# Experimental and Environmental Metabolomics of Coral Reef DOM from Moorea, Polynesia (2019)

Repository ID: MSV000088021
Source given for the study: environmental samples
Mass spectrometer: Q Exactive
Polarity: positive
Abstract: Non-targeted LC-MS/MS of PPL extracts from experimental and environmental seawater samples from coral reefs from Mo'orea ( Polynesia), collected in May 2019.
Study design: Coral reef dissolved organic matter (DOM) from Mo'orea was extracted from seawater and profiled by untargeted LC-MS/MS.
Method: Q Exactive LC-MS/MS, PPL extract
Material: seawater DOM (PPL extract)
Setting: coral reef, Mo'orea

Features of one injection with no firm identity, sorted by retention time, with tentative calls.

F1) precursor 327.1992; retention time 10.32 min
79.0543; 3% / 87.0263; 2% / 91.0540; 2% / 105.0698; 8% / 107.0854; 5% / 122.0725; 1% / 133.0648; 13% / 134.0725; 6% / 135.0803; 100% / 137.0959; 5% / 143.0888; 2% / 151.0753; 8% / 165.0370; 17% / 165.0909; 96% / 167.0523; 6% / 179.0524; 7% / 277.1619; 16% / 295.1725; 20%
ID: Likely formula C18H30O3S ([M+H]+, ion C18H31O3S+).
Annotated peaks: 295.1725 = C17H27O2S+ (CH4O lost); 277.1619 = C17H25OS+ (CH6O2 lost); 179.0524 = C10H11OS+; 167.0523 = C9H11OS+; 165.0909 = C10H13O2+; 165.0370 = C9H9OS+; 151.0753 = C9H11O2+; 137.0959 = C9H13O+; 135.0803 = C9H11O+; 133.0648 = C9H9O+; 107.0854 = C8H11+; 105.0698 = C8H9+

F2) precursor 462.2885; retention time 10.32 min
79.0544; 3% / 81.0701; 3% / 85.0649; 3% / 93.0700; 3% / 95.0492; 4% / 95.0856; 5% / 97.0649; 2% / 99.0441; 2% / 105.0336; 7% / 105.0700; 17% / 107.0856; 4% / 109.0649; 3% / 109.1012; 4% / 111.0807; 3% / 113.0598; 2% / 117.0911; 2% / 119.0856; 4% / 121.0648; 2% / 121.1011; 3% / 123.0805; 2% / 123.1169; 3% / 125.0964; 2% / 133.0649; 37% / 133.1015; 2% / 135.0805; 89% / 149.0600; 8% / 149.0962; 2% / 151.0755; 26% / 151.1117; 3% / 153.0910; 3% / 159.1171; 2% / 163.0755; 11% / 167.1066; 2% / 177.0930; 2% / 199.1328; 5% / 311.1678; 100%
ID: Fragments with one fitting formula: 151.0755 C9H11O2+, 135.0805 C9H11O+, 105.0700 C8H9+.

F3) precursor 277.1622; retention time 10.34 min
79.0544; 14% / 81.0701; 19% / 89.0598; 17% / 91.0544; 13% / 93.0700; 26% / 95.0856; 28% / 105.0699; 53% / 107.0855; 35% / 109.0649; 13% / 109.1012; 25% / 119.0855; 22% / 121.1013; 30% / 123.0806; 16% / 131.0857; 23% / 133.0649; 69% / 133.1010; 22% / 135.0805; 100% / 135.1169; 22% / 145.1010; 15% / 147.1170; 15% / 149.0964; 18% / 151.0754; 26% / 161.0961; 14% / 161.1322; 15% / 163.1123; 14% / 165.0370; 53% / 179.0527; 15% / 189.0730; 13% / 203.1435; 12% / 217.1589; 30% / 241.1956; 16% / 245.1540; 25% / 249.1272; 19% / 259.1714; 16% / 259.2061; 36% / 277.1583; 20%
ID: Best ion formula, uncertain: C17H25OS+. This scan alone may not settle the call.
Annotated peaks: 217.1589 = C15H21O+ (C2H4S lost); 203.1435 = C14H19O+ (C3H6S lost); 189.0730 = C12H13S+ (C5H12O lost); 179.0527 = C10H11OS+ (C7H14 lost); 165.0370 = C9H9OS+; 163.1123 = C11H15O+; 161.1322 = C12H17+; 161.0961 = C11H13O+; 149.0964 = C10H13O+; 147.1170 = C11H15+; 145.1010 = C11H13+; 135.1169 = C10H15+; 135.0805 = C9H11O+; 133.1010 = C10H13+; 133.0649 = C9H9O+; 131.0857 = C10H11+; 123.0806 = C8H11O+; 121.1013 = C9H13+; 119.0855 = C9H11+; 109.1012 = C8H13+; 109.0649 = C7H9O+; 107.0855 = C8H11+; 105.0699 = C8H9+; 95.0856 = C7H11+; 93.0700 = C7H9+; 91.0544 = C7H7+; 81.0701 = C6H9+; 79.0544 = C6H7+

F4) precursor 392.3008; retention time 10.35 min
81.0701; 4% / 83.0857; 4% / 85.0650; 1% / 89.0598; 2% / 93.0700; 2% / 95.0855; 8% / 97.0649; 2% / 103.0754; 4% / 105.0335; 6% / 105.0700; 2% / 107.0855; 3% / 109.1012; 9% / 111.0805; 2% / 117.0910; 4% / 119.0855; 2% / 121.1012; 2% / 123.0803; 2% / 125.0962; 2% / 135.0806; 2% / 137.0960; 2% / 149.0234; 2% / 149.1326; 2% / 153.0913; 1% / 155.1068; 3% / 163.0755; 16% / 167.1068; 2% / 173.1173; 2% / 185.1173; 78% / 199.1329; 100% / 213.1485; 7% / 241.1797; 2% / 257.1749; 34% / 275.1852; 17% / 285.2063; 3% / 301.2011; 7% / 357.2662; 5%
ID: Best ion formula, uncertain: C20H42NO6+. This scan alone may not settle the call.
Annotated peaks: 275.1852 = C14H27O5+; 213.1485 = C12H21O3+; 199.1329 = C11H19O3+; 185.1173 = C10H17O3+; 163.0755 = C10H11O2+; 117.0910 = C6H13O2+; 109.1012 = C8H13+; 105.0335 = C7H5O+; 95.0855 = C7H11+

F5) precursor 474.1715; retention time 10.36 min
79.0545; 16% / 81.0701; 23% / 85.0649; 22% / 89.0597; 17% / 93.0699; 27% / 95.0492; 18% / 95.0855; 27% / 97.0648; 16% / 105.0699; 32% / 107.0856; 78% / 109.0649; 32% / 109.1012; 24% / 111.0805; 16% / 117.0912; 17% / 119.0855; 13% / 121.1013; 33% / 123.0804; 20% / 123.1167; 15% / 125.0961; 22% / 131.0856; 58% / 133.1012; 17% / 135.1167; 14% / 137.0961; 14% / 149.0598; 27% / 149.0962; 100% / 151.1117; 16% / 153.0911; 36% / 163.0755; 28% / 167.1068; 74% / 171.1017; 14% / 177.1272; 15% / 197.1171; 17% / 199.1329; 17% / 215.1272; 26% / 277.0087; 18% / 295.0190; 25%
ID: Fragments with one fitting formula: 171.1017 C9H15O3+, 167.1068 C10H15O2+, 153.0911 C9H13O2+, 151.1117 C10H15O+, 149.0962 C10H13O+, 137.0961 C9H13O+, 135.1167 C10H15+, 133.1012 C10H13+, 131.0856 C10H11+, 125.0961 C8H13O+, 123.1167 C9H15+, 123.0804 C8H11O+, 121.1013 C9H13+, 119.0855 C9H11+, 117.0912 C6H13O2+, 111.0805 C7H11O+, 109.1012 C8H13+, 109.0649 C7H9O+, 107.0856 C8H11+, 105.0699 C8H9+, 97.0648 C6H9O+, 95.0855 C7H11+, 95.0492 C6H7O+, 93.0699 C7H9+, 89.0597 C4H9O2+, 85.0649 C5H9O+, 81.0701 C6H9+, 79.0545 C6H7+.

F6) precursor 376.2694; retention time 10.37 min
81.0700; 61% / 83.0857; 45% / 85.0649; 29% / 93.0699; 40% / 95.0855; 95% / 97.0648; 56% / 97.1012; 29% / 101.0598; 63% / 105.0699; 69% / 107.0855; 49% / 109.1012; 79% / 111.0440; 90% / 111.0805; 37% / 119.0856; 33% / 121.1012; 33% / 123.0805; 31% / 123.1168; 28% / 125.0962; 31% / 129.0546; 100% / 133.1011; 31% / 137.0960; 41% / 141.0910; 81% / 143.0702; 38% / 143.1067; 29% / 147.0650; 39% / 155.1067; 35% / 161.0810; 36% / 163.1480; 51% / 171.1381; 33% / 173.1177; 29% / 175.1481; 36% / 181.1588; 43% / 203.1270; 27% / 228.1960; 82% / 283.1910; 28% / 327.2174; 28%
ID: Composition C19H38NO6+; not identified further. Likely class: Fatty Acyls. This scan alone may not settle the call.
Annotated peaks: 327.2174 = C18H31O5+ (CH7NO lost); 283.1910 = C16H27O4+ (C3H11NO2 lost); 228.1960 = C13H26NO2+; 203.1270 = C10H19O4+; 181.1588 = C12H21O+; 175.1481 = C13H19+; 173.1177 = C9H17O3+; 171.1381 = C10H19O2+; 163.1480 = C12H19+; 161.0810 = C7H13O4+; 155.1067 = C9H15O2+; 147.0650 = C6H11O4+; 143.1067 = C8H15O2+; 143.0702 = C7H11O3+; 141.0910 = C8H13O2+; 137.0960 = C9H13O+; 133.1011 = C10H13+; 129.0546 = C6H9O3+; 125.0962 = C8H13O+; 123.1168 = C9H15+; 123.0805 = C8H11O+; 121.1012 = C9H13+; 119.0856 = C9H11+; 111.0805 = C7H11O+; 111.0440 = C6H7O2+; 109.1012 = C8H13+; 107.0855 = C8H11+; 105.0699 = C8H9+; 101.0598 = C5H9O2+; 97.1012 = C7H13+; 97.0648 = C6H9O+; 95.0855 = C7H11+; 93.0699 = C7H9+; 85.0649 = C5H9O+; 83.0857 = C6H11+; 81.0700 = C6H9+

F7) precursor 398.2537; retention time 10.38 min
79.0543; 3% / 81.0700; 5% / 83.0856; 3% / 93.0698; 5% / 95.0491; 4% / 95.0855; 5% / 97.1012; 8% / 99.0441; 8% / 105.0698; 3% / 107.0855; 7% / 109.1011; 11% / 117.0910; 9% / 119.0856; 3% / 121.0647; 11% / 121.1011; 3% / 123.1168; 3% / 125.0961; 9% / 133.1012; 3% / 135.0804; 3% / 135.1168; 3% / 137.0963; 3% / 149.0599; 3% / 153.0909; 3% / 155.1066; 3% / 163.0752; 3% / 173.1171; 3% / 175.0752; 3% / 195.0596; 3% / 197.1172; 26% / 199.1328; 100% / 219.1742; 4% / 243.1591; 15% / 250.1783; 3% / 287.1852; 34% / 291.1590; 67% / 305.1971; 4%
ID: Likely formula C21H32O6 ([M+NH4]+, ion C21H36NO6+).
Annotated peaks: 287.1852 = C15H27O5+; 243.1591 = C13H23O4+; 199.1328 = C11H19O3+; 197.1172 = C11H17O3+; 125.0961 = C8H13O+; 121.0647 = C8H9O+; 117.0910 = C6H13O2+; 109.1011 = C8H13+; 107.0855 = C8H11+; 99.0441 = C5H7O2+; 97.1012 = C7H13+; 95.0855 = C7H11+; 95.0491 = C6H7O+; 93.0698 = C7H9+; 81.0700 = C6H9+

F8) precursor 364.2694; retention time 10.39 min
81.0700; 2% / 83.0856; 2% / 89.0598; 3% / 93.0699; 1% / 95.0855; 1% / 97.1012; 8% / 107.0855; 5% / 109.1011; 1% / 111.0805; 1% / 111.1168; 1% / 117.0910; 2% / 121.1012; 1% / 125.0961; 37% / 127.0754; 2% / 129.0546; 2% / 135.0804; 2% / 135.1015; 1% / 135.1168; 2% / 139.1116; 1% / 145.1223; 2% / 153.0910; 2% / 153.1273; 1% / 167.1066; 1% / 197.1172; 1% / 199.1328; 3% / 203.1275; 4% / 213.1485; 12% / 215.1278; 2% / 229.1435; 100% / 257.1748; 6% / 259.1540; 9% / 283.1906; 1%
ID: Likely formula C18H34O6 ([M+NH4]+, ion C18H38NO6+). Some main peaks are unassigned, so the spectrum may be mixed.

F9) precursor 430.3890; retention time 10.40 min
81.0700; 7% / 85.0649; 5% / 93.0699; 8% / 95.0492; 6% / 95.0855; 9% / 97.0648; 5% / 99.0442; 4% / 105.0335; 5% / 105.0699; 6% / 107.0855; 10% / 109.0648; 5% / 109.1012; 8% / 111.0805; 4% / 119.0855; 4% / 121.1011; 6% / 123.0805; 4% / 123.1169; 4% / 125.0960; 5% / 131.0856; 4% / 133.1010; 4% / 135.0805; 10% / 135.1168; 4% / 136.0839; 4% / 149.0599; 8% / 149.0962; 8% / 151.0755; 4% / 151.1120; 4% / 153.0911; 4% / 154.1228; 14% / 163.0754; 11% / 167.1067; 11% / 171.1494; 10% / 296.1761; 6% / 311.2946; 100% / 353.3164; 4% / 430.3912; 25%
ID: Best ion formula, uncertain: C25H52NO4+.
Annotated peaks: 430.3912 = C25H52NO4+ (precursor); 311.2946 = C20H39O2+; 167.1067 = C10H15O2+; 154.1228 = C9H16NO+; 153.0911 = C9H13O2+; 151.1120 = C10H15O+; 151.0755 = C9H11O2+; 149.0962 = C10H13O+; 135.1168 = C10H15+; 135.0805 = C9H11O+; 133.1010 = C10H13+; 125.0960 = C8H13O+; 123.1169 = C9H15+; 123.0805 = C8H11O+; 121.1011 = C9H13+; 119.0855 = C9H11+; 111.0805 = C7H11O+; 109.1012 = C8H13+; 109.0648 = C7H9O+; 107.0855 = C8H11+; 105.0699 = C8H9+; 105.0335 = C7H5O+; 97.0648 = C6H9O+; 95.0855 = C7H11+; 95.0492 = C6H7O+; 93.0699 = C7H9+; 85.0649 = C5H9O+; 81.0700 = C6H9+

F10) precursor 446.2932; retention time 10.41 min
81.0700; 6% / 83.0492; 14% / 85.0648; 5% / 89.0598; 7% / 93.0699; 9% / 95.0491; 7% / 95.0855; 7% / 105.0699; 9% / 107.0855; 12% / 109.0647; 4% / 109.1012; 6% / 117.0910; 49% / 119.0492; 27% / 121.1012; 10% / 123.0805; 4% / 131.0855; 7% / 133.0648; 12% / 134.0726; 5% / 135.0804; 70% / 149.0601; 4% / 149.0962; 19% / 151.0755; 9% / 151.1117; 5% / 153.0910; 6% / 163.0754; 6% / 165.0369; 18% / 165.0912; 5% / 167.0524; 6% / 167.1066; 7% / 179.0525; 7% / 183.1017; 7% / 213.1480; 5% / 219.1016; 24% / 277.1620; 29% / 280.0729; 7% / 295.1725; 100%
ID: Fragments with one fitting formula: 165.0912 C10H13O2+, 153.0910 C9H13O2+, 151.0755 C9H11O2+, 149.0962 C10H13O+, 135.0804 C9H11O+, 131.0855 C10H11+, 121.1012 C9H13+, 117.0910 C6H13O2+, 109.1012 C8H13+, 107.0855 C8H11+, 105.0699 C8H9+, 95.0855 C7H11+, 95.0491 C6H7O+, 93.0699 C7H9+, 89.0598 C4H9O2+, 85.0648 C5H9O+, 83.0492 C5H7O+, 81.0700 C6H9+. Candidate ion formulas, none certain: C23H44NO5S+ (score 0.30, explains 82%).

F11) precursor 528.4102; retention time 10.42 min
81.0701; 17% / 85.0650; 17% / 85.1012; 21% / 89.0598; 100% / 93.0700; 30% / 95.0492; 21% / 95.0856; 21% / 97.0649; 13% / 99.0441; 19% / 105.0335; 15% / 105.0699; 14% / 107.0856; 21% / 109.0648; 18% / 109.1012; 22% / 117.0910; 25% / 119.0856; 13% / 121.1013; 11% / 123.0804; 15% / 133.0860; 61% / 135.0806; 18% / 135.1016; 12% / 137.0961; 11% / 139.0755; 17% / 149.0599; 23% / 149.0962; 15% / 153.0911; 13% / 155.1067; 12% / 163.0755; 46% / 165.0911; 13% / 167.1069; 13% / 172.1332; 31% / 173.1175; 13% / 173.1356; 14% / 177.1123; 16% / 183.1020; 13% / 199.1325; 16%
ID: Best ion formula, uncertain: C26H58NO9+. This scan alone may not settle the call.
Annotated peaks: 199.1325 = C11H19O3+; 183.1020 = C10H15O3+; 177.1123 = C8H17O4+; 173.1175 = C9H17O3+; 172.1332 = C9H18NO2+; 167.1069 = C10H15O2+; 165.0911 = C10H13O2+; 163.0755 = C10H11O2+; 155.1067 = C9H15O2+; 153.0911 = C9H13O2+; 149.0962 = C10H13O+; 149.0599 = C9H9O2+; 139.0755 = C8H11O2+; 137.0961 = C9H13O+; 135.1016 = C6H15O3+; 135.0806 = C9H11O+; 133.0860 = C6H13O3+; 123.0804 = C8H11O+; 121.1013 = C9H13+; 119.0856 = C9H11+; 117.0910 = C6H13O2+; 109.1012 = C8H13+; 109.0648 = C7H9O+; 107.0856 = C8H11+; 105.0699 = C8H9+; 105.0335 = C7H5O+; 99.0441 = C5H7O2+; 97.0649 = C6H9O+; 95.0856 = C7H11+; 95.0492 = C6H7O+; 93.0700 = C7H9+; 89.0598 = C4H9O2+; 85.1012 = C6H13+; 85.0650 = C5H9O+; 81.0701 = C6H9+

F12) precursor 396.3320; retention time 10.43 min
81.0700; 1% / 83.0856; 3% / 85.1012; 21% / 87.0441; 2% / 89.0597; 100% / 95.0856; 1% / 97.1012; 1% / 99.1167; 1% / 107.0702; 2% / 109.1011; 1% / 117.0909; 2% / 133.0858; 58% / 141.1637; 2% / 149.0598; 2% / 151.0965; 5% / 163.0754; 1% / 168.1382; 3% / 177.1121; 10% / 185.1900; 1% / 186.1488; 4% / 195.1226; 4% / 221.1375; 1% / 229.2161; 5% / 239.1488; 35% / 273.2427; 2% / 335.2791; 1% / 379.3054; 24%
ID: [M+NH4]+ of C20H42O6; a weak lead is 2-[2-[2-[2-(2-decoxyethoxy)ethoxy]ethoxy]ethoxy]ethanol, CCCCCCCCCCOCCOCCOCCOCCOCCO or something close to it. Likely class: Organooxygen compounds.
Structure candidates for C20H42O6 [M+NH4]+, most likely first: 2-[2-[2-[2-(2-decoxyethoxy)ethoxy]ethoxy]ethoxy]ethanol, CCCCCCCCCCOCCOCCOCCOCCOCCO, p=0.51; CCCCC(C)CCCCOCCOCCOCCOCCOCCO, p=0.06; CCCCCCC(C)CCOCCOCCOCCOCCOCCO, p=0.05; CC(C)CCCCCCCOCCOCCOCCOCCOCCO, p=0.04; CCCCCC(C)CCCOCCOCCOCCOCCOCCO, p=0.04; other, p=0.30
Annotated peaks: 379.3054 = C20H43O6+ (NH3 lost); 239.1488 = C10H23O6+; 177.1121 = C8H17O4+; 151.0965 = C6H15O4+; 133.0858 = C6H13O3+; 89.0597 = C4H9O2+; 85.1012 = C6H13+

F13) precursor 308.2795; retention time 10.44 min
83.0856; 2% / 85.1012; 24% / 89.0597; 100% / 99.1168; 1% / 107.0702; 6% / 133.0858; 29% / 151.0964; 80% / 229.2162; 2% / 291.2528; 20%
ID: [M+NH4]+ of C16H34O4; a weak lead is 2-[2-(2-decoxyethoxy)ethoxy]ethanol, CCCCCCCCCCOCCOCCOCCO or something close to it. Likely class: Organooxygen compounds.
Structure candidates for C16H34O4 [M+NH4]+, most likely first: 2-[2-(2-decoxyethoxy)ethoxy]ethanol, CCCCCCCCCCOCCOCCOCCO, p=0.56; 2-[2-[2-(8-methylnonoxy)ethoxy]ethoxy]ethanol, CC(C)CCCCCCCOCCOCCOCCO, p=0.11; other, p=0.33
Annotated peaks: 291.2528 = C16H35O4+ (NH3 lost); 151.0964 = C6H15O4+; 107.0702 = C4H11O3+; 85.1012 = C6H13+

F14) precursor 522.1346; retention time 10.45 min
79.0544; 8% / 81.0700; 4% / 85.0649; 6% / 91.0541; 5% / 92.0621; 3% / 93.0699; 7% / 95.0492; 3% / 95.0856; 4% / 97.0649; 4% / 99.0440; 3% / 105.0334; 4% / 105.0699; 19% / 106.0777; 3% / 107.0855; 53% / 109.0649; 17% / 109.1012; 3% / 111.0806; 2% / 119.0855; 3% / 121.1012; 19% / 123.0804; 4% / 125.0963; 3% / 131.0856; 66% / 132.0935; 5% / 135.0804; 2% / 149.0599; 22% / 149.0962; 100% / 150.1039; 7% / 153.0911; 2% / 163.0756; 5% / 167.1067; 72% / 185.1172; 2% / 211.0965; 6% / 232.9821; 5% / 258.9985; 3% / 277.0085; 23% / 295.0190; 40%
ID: Fragments with one fitting formula: 167.1067 C10H15O2+, 149.0962 C10H13O+, 131.0856 C10H11+, 121.1012 C9H13+, 109.0649 C7H9O+, 107.0855 C8H11+, 105.0699 C8H9+, 93.0699 C7H9+, 91.0541 C7H7+, 85.0649 C5H9O+, 79.0544 C6H7+. Candidate ion formulas, none certain: C18H30NNaO13P+ (score 0.21, explains 100%).

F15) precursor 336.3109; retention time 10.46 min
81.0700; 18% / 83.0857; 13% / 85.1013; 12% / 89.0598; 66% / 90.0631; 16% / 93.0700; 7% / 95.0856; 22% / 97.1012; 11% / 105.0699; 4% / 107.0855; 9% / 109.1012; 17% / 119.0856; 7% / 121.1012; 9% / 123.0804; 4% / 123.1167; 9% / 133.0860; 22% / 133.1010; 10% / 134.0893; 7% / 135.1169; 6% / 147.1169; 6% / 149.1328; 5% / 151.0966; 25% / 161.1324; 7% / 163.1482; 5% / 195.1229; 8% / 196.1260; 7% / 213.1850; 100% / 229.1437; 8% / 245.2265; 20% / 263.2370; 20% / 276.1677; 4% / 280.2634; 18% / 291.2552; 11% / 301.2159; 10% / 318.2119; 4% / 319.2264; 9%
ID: Likely formula C18H38O4 ([M+NH4]+, ion C18H42NO4+).
Annotated peaks: 163.1482 = C12H19+; 161.1324 = C12H17+; 151.0966 = C6H15O4+; 149.1328 = C11H17+; 147.1169 = C11H15+; 135.1169 = C10H15+; 133.1010 = C10H13+; 123.1167 = C9H15+; 123.0804 = C8H11O+; 121.1012 = C9H13+; 119.0856 = C9H11+; 109.1012 = C8H13+; 107.0855 = C8H11+; 105.0699 = C8H9+; 97.1012 = C7H13+; 95.0856 = C7H11+; 93.0700 = C7H9+; 85.1013 = C6H13+; 83.0857 = C6H11+; 81.0700 = C6H9+

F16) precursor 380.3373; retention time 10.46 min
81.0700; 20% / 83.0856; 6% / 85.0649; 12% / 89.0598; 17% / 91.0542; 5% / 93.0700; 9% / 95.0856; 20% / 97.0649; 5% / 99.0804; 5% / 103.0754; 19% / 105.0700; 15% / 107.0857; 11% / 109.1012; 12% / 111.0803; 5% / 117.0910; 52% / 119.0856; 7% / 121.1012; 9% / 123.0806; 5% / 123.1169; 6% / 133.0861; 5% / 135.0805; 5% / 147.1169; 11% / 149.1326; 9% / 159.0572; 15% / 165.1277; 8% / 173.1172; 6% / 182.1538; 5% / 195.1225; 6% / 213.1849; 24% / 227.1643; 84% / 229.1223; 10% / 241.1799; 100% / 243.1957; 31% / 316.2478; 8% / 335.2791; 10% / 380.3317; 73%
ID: Neutral losses: C2H7N to 335.2791. Fragments with one fitting formula: 173.1172 C9H17O3+, 165.1277 C11H17O+, 149.1326 C11H17+, 147.1169 C11H15+, 135.0805 C9H11O+, 133.0861 C6H13O3+, 123.1169 C9H15+, 123.0806 C8H11O+, 121.1012 C9H13+, 119.0856 C9H11+, 117.0910 C6H13O2+, 109.1012 C8H13+, 107.0857 C8H11+, 105.0700 C8H9+, 103.0754 C5H11O2+, 97.0649 C6H9O+, 95.0856 C7H11+, 93.0700 C7H9+, 91.0542 C7H7+, 89.0598 C4H9O2+, 85.0649 C5H9O+, 83.0856 C6H11+, 81.0700 C6H9+.
